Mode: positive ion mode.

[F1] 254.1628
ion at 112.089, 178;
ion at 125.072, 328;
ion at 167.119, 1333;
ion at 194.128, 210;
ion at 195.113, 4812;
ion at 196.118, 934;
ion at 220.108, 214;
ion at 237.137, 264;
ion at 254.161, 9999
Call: [M+H]+ of C11H19N5O2; a weak lead is Verpacamide A, NC(N)=NCCCC1NC(=O)C2CCCN2C1=O or something close to it. Likely class: Carboxylic acids and derivatives. Confidence 0.65. It comes off at 1.7 min.
Peak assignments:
  125.072: C6H9N2O+ (C5H11N3O lost)
  194.128: C10H16N3O+ (CH4N2O lost)
  195.113: C10H15N2O2+ (CH5N3 lost)
  254.161: precursor
Possible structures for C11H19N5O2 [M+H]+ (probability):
  Verpacamide A, NC(N)=NCCCC1NC(=O)C2CCCN2C1=O: 0.65
  not listed: 0.35

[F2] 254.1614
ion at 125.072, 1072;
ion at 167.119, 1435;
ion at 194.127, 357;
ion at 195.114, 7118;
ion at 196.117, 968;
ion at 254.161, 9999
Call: [M+H]+ of C11H19N5O2; a weak lead is Verpacamide A, NC(N)=NCCCC1NC(=O)C2CCCN2C1=O or something close to it. This scan alone may not settle the call. Confidence 0.62. It comes off at 1.8 min.
Peak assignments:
  194.127: C10H16N3O+ (CH4N2O lost)
  195.114: C10H15N2O2+ (CH5N3 lost)
  254.161: precursor
Possible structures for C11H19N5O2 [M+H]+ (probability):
  Verpacamide A, NC(N)=NCCCC1NC(=O)C2CCCN2C1=O: 0.62
  not listed: 0.38

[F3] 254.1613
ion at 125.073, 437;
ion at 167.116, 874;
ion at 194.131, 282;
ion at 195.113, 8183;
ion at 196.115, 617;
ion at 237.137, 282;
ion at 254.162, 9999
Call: [M+H]+ of C11H19N5O2; a weak lead is Verpacamide A, NC(N)=NCCCC1NC(=O)C2CCCN2C1=O or something close to it. This scan alone may not settle the call. Confidence 0.57. It comes off at 1.8 min.
Peak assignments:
  167.116: C7H13N5+•
  195.113: C10H15N2O2+ (CH5N3 lost)
  254.162: precursor
Possible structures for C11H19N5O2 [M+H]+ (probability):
  Verpacamide A, NC(N)=NCCCC1NC(=O)C2CCCN2C1=O: 0.57
  not listed: 0.43

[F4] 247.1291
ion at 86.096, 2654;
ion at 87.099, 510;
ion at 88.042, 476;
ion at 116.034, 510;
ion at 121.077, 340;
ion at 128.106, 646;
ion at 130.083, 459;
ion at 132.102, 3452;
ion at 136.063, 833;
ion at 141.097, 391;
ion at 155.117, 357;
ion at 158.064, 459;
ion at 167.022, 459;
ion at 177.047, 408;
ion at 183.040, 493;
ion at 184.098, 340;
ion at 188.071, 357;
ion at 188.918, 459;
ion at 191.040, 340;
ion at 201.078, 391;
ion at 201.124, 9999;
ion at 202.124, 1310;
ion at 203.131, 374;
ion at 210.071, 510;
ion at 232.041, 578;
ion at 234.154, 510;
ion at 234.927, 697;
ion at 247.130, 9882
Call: Best ion formula, uncertain: C10H19N2O5+. This ion alone may not settle the call. Confidence 0.88. It comes off at 2.0 min.
Peak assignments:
  86.096: C5H12N+ (C5H7NO5 lost)
  116.034: C4H6NO3+ (C6H13NO2 lost)
  128.106: C7H14NO+ (C3H5NO4 lost)
  132.102: C6H14NO2+ (C4H5NO3 lost)
  201.124: C9H17N2O3+ (CH2O2 lost)
  247.130: precursor

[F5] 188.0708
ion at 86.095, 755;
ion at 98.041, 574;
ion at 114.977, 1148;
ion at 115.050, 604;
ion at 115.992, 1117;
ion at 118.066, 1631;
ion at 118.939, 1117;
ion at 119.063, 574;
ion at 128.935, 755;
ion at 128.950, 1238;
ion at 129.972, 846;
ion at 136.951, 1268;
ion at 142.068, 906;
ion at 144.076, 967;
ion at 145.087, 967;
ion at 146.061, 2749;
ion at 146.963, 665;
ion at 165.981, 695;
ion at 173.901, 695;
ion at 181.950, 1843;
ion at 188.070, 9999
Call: Composition C11H10NO2+; not identified further. It comes off at 2.2 min.

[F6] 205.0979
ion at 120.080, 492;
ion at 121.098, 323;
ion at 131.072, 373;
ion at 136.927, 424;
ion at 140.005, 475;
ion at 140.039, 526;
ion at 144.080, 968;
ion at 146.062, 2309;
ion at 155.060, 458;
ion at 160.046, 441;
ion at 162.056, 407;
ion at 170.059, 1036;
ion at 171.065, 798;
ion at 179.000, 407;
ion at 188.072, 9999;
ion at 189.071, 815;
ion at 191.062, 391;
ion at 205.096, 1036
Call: Composition C11H13N2O2+; not identified further. This scan alone may not settle the call. It comes off at 2.2 min.

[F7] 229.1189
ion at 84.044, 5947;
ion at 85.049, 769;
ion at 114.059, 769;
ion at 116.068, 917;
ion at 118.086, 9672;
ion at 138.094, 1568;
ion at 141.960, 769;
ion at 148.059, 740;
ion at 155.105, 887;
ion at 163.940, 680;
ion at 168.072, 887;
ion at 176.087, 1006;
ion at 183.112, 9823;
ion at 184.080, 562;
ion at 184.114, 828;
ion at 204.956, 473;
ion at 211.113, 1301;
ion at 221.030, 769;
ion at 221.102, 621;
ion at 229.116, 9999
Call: Candidate ion formulas, none certain: C10H17N2O4+ 0.65. Top candidate: [M+H]+ of C10H16N2O4. Assuming C10H17N2O4+: assigned ions: 183.112 C9H15N2O2+, 118.086 C5H12NO2+, 84.044 C4H6NO+. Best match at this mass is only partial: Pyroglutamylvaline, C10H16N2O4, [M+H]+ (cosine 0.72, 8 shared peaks). It comes off at 2.3 min.

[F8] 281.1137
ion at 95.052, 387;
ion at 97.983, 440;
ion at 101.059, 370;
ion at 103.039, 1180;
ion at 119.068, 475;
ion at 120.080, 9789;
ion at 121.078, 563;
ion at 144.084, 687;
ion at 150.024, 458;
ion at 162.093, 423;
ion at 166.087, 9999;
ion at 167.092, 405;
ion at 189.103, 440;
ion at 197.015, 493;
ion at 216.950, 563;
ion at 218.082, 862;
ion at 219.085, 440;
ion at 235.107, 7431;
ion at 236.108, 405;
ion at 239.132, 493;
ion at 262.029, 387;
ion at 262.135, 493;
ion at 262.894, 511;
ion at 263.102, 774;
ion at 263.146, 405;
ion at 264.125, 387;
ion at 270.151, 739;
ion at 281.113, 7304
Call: Ion C13H17N2O5+, likely [M+H]+ of C13H16N2O5; structure open. This scan alone may not settle the call. Confidence 0.89. It comes off at 2.3 min.
Peak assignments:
  103.039: C4H7O3+ (C9H10N2O2 lost)
  120.080: C8H10N+ (C5H7NO5 lost)
  189.103: C11H13N2O+ (C2H4O4 lost)
  218.082: C12H12NO3+ (CH5NO2 lost)
  235.107: C12H15N2O3+ (CH2O2 lost)
  263.102: C13H15N2O4+ (H2O lost)
  281.113: precursor
Possible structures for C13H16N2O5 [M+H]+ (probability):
  Asp-Phe, NC(CC(=O)O)C(=O)NC(Cc1ccccc1)C(=O)O: 0.30
  H-phe-asp-oh, NC(Cc1ccccc1)C(=O)NC(CC(=O)O)C(=O)O: 0.24
  beta-aspartyl-phenylalanine, NC(CC(=O)NC(Cc1ccccc1)C(=O)O)C(=O)O: 0.12
  not listed: 0.34

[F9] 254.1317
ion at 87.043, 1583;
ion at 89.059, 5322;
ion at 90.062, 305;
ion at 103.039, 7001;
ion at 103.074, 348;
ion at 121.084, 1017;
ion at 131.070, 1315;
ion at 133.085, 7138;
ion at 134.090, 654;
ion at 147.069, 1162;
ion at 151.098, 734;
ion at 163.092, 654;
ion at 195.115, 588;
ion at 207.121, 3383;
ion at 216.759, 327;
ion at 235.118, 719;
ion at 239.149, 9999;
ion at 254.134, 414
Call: Formula: undetermined. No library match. It comes off at 2.3 min.

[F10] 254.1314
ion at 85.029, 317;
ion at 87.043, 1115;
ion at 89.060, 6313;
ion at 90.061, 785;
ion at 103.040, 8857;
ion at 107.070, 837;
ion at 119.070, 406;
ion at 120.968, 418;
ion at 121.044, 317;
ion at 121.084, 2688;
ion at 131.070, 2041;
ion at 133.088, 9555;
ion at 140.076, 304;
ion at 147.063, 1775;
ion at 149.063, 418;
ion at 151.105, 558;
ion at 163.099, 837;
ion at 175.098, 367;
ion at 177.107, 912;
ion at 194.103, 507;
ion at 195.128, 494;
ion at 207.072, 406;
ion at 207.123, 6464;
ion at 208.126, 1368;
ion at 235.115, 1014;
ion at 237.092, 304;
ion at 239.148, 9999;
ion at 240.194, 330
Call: Formula: undetermined. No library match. It comes off at 2.4 min.

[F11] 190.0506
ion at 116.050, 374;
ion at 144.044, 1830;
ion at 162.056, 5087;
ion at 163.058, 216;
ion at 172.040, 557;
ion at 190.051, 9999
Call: Likely Kynurenic acid, O=C(O)c1cc(=O)c2ccccc2[nH]1 (C10H7NO3, [M+H]+). Confidence 0.79. It comes off at 2.4 min.
Peak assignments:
  116.050: C8H6N+ (C2H2O3 lost)
  144.044: C9H6NO+ (CH2O2 lost)
  162.056: C9H8NO2+ (CO lost)
  190.051: precursor
Possible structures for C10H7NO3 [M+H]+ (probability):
  Kynurenic acid, O=C(O)c1cc(=O)c2ccccc2[nH]1: 0.79
  8-hydroxy-2-quinolinecarboxylic acid, O=C(O)c1ccc2cccc(O)c2n1: 0.05
  not listed: 0.16

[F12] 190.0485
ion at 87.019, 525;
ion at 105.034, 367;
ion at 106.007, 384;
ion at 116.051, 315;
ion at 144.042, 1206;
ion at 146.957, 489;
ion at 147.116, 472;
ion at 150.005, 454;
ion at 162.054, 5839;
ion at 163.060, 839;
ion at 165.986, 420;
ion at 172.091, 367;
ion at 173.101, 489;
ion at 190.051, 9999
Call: Ion C10H8NO3+, likely [M+H]+ of C10H7NO3; structure open. This scan alone may not settle the call. Confidence 0.91. It comes off at 2.4 min.
Peak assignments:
  105.034: C7H5O+ (C3H3NO2 lost)
  162.054: C9H8NO2+ (CO lost)
  190.051: precursor
Possible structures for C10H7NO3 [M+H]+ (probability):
  Kynurenic acid, O=C(O)c1cc(=O)c2ccccc2[nH]1: 0.28
  8-hydroxy-2-quinolinecarboxylic acid, O=C(O)c1ccc2cccc(O)c2n1: 0.08
  not listed: 0.64

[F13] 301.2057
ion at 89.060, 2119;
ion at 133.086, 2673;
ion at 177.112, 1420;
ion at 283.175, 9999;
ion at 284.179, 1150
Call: By mass alone: 89.060 C4H9O2+. Commonly read as 89.060 (polyethylene glycol unit), though other structures fit. Formula: undetermined. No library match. It comes off at 2.5 min.

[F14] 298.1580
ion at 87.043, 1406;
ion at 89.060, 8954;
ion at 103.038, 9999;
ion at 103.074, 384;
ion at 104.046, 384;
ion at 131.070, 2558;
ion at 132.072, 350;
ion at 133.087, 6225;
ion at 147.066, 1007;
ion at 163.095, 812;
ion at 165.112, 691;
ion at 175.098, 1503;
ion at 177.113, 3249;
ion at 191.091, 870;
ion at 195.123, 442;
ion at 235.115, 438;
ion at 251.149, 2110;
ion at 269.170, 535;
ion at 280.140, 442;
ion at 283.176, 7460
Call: By mass alone: 89.060 C4H9O2+, 87.043 C4H7O2+. Commonly read as 89.060 (polyethylene glycol unit), though other structures fit. Formula: undetermined. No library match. It comes off at 2.5 min.

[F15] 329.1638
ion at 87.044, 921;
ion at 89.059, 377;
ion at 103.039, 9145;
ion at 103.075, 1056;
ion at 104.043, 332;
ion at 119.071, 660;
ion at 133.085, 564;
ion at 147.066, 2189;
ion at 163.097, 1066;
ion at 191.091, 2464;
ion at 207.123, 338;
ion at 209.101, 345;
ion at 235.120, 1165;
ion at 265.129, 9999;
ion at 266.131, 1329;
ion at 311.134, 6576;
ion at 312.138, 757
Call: By mass alone: 119.071 C5H11O3+, 103.039 C4H7O3+, 87.044 C4H7O2+. Formula: undetermined. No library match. It comes off at 2.5 min.

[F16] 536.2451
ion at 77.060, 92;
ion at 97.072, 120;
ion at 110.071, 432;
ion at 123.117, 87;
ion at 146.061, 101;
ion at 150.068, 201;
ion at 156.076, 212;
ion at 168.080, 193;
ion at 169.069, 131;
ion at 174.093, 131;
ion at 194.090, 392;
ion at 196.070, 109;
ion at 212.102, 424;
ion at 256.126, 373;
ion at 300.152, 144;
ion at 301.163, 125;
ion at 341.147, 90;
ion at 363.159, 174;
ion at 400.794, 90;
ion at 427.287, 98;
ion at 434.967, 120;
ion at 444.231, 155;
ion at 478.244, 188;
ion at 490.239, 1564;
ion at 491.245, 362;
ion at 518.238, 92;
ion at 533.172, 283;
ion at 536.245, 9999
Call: Losses from the precursor: CH2O2 to 490.239. By mass alone: 156.076 C6H10N3O2+, 123.117 C9H15+, 110.071 C5H8N3+, 77.060 C3H9O2+. Commonly read as 110.071 (histidine immonium), though other structures fit. Formula: undetermined. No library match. It comes off at 2.5 min.

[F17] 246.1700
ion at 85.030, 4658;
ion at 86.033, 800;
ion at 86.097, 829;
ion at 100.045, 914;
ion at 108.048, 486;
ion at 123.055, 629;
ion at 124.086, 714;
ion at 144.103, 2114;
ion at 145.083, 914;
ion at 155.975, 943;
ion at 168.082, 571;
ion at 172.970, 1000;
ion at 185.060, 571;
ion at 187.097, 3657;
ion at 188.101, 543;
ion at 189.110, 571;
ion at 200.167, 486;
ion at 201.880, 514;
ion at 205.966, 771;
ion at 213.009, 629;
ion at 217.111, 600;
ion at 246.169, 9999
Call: Composition C12H24NO4+; not identified further. It comes off at 2.5 min.

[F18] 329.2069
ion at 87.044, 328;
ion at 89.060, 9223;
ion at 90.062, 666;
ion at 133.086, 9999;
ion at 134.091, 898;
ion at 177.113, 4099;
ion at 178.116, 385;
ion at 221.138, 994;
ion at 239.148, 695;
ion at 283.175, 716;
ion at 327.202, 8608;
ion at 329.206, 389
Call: By mass alone: 89.060 C4H9O2+. Commonly read as 89.060 (polyethylene glycol unit), though other structures fit. Formula: undetermined. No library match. It comes off at 2.6 min.

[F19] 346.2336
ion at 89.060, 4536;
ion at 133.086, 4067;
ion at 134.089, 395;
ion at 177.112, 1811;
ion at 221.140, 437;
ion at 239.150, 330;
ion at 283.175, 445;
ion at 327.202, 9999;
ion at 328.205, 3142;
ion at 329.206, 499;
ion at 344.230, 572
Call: By mass alone: 89.060 C4H9O2+. Commonly read as 89.060 (polyethylene glycol unit), though other structures fit. Formula: undetermined. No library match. It comes off at 2.6 min.

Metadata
Source: Homo sapiens
Mass spectrometer: maXis impact HD
Run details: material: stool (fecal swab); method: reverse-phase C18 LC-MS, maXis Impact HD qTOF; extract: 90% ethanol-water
Project: American Gut Phase 1 - Metabolomics
Repository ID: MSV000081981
